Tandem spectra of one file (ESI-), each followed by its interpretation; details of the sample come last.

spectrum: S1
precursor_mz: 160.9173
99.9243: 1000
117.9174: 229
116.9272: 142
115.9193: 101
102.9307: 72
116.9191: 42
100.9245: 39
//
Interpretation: Reads as inorganic or metal-containing ion. Confidence 0.80. RT = 4 s CE 21.5.

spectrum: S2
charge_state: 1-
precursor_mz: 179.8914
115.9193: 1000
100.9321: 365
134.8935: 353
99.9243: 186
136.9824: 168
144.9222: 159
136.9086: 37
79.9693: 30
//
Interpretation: Reads as inorganic or metal-containing ion. Confidence 0.80. RT = 4 s CE 21.5.

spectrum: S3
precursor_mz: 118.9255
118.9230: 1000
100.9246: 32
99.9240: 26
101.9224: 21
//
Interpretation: Reads as inorganic or metal-containing ion. Confidence 0.80. RT = 4 s CE 21.5.

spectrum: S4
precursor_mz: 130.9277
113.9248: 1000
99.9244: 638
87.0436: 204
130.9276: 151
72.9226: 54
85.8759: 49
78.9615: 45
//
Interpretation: Reads as inorganic or metal-containing ion. Confidence 0.80. RT = 4 s CE 21.5.

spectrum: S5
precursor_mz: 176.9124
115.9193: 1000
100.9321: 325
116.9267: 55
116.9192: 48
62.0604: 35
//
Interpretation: Reads as inorganic or metal-containing ion. This scan alone may not settle the call. Confidence 0.78. RT = 4 s CE 21.5.

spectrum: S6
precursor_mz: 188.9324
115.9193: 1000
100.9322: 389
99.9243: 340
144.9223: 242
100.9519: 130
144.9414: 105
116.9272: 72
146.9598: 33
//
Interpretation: Reads as inorganic or metal-containing ion. Confidence 0.80. RT = 4 s CE 21.5.

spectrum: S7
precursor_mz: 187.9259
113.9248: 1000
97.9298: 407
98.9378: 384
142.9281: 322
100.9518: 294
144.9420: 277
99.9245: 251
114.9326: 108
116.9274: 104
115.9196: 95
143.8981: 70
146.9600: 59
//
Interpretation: Reads as inorganic or metal-containing ion. Confidence 0.80. RT = 5 s CE 21.5.

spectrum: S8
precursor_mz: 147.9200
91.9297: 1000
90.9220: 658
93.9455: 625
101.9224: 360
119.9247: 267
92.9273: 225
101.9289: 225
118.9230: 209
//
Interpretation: Reads as inorganic or metal-containing ion. Confidence 0.80. RT = 5 s CE 21.5.

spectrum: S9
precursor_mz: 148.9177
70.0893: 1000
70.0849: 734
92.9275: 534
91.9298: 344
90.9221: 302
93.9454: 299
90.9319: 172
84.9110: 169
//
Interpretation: Reads as inorganic or metal-containing ion. Confidence 0.80. RT = 5 s CE 21.5.

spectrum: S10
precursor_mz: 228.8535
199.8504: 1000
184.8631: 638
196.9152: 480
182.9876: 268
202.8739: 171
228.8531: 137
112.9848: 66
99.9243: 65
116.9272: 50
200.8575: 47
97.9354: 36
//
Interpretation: Reads as inorganic or metal-containing ion. Confidence 0.80. The spectrum may be mixed. RT = 5 s CE 21.5.

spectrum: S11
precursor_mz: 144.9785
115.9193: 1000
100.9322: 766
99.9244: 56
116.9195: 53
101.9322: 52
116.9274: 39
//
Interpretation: Reads as inorganic or metal-containing ion. Confidence 0.80. The spectrum may be mixed. RT = 5 s CE 21.5.

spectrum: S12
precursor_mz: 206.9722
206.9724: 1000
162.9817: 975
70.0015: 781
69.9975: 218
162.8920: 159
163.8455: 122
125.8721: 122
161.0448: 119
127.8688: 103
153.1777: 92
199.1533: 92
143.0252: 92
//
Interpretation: Reads as inorganic or metal-containing ion. This scan alone may not settle the call. Confidence 0.78. RT = 5 s CE 21.5.

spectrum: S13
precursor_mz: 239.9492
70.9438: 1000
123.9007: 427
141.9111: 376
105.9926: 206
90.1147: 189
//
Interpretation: Reads as inorganic or metal-containing ion. Confidence 0.65. RT = 5 s CE 21.5.

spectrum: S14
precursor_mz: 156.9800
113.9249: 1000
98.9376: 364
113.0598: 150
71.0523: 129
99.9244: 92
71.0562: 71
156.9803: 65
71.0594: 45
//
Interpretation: Reads as inorganic or metal-containing ion. Confidence 0.80. RT = 5 s CE 21.5.

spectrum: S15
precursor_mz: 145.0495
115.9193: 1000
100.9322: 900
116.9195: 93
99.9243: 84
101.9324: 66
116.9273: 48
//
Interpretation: Reads as inorganic or metal-containing ion. Confidence 0.80. The spectrum may be mixed. RT = 6 s CE 21.5.

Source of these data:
Sample origin: Solanum lycopersicum
Instrument: Thermo Q Exactive Plus Orbitrap
Sample metadata: extract: isopropanol/chloroform/methanol lipid extraction; strain: Moneymaker; material: roots; treatment: control (no waterlogging); method: C30 reversed phase, negative mode; chromatography: Reversed phase; Thermo Accucore C30 (150 x 2.1mm,2.6um)
Data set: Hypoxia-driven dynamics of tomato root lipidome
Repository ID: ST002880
